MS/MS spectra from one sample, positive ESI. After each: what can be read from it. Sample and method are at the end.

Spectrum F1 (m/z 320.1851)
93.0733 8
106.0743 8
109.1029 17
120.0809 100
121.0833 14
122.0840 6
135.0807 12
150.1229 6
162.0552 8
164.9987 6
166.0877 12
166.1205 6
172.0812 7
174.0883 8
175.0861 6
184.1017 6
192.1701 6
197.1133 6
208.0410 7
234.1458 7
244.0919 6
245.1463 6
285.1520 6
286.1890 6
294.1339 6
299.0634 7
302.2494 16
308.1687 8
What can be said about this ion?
C18H26NO4+; most likely C18H25NO4 as [M+H]+. No structure assigned. Observed at 5.1 min.

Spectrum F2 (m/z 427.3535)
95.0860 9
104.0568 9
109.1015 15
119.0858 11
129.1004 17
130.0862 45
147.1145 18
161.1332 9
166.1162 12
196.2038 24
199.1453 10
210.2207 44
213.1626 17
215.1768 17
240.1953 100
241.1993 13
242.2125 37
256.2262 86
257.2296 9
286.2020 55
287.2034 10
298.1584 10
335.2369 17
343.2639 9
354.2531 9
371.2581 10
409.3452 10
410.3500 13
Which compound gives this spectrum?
Ranked ion formulas (unconfirmed): C24H47N2O4+ 0.72. The first would be C24H46N2O4 as [M+H]+. Assuming C24H47N2O4+: fragment formulas: 286.2020 C15H28NO4+, 256.2262 C15H30NO2+, 240.1953 C14H26NO2+, 213.1626 C16H21+, 210.2207 C14H28N+, 130.0862 C6H12NO2+. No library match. Observed at 5.3 min.

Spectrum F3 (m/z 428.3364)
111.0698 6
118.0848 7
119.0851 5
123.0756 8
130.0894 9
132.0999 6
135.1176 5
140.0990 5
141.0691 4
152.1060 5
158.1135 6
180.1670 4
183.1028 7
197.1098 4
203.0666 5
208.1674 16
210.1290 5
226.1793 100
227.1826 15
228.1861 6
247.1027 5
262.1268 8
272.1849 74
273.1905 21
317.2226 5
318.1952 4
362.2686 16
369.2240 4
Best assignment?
Best ion formula, uncertain: C24H46NO5+. Observed at 5.6 min.

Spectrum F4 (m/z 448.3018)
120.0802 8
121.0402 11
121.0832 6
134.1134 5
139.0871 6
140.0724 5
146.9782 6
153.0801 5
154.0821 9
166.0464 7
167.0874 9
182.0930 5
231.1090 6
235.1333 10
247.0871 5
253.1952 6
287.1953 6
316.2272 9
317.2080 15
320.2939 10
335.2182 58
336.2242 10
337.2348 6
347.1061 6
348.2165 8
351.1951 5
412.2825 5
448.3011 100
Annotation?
Small ions: 120.0802 C8H10N+. Formula: undetermined. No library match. Observed at 6.1 min.

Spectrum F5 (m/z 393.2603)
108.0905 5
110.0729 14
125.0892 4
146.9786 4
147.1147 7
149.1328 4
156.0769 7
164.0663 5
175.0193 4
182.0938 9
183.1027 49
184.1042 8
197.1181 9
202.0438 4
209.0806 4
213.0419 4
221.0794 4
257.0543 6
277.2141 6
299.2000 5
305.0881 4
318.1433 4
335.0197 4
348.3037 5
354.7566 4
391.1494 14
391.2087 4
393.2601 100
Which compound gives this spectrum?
Small ions: 156.0769 C6H10N3O2+, 149.1328 C11H17+. Formula: undetermined. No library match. Observed at 6.1 min.

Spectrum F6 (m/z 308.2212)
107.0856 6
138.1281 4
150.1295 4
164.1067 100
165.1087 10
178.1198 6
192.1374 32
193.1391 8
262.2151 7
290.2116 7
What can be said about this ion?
Best ion formula, uncertain: C18H30NO3+. This spectrum alone may not be enough to confirm it. Observed at 6.3 min.
Possible structures for C18H29NO3 [M+H]+ (probability): 28% Dihydrocapsaicin, COc1cc(CNC(=O)CCCCCCC(C)C)ccc1O; 3% N-[(4-hydroxy-3-methoxyphenyl)methyl]-7-methylnonanamide, CCC(C)CCCCCC(=O)NCc1ccc(O)c(OC)c1; 69% something else

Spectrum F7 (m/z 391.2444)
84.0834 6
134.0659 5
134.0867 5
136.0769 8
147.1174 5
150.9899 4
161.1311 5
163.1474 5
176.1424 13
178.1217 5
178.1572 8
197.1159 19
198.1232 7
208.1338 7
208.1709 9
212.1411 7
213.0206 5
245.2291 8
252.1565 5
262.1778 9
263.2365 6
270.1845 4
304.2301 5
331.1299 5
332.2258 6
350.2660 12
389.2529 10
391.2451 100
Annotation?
Best ion formula, uncertain: C21H36NaO5+. Observed at 6.3 min.

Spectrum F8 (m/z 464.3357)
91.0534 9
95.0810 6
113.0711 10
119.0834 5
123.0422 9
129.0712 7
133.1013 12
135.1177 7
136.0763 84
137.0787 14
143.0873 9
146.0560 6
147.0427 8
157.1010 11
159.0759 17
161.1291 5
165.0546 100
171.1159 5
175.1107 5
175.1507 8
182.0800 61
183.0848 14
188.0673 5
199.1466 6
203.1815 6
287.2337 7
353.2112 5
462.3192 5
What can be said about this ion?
C27H46NO5+; most likely C27H45NO5 as [M+H]+. No structure assigned. This scan alone may not settle the call. Observed at 6.6 min.

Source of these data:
Sample origin: Mus musculus
Mass spectrometer: impact
Sample metadata: method: C18 RP-UHPLC, Bruker Maxis Impact, positive ESI; material: caecum tissue; extract: methanol-water (1:1); health: healthy
Study: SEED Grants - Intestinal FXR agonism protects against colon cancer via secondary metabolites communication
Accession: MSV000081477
